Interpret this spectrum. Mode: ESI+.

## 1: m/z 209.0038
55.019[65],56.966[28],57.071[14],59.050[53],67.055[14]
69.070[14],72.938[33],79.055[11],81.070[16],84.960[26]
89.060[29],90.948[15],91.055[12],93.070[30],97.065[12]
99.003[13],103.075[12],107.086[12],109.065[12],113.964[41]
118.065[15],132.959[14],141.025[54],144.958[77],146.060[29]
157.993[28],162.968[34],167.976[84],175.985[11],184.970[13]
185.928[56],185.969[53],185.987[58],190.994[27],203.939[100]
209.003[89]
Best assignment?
Mass differences fit H2O to 190.994. Low-mass fragments fit 55.019 C3H3O+. tR 31 s.

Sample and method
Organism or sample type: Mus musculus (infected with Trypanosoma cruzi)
Acquired on: Q Exactive
Method: polar C18, positive mode, Q Exactive
Latitude and longitude as deposited: 35.19 N, 97.44 W
Extract: methanol (100%)
Material: blood plasma
Treatment: vehicle
Health: acute Chagas disease
Data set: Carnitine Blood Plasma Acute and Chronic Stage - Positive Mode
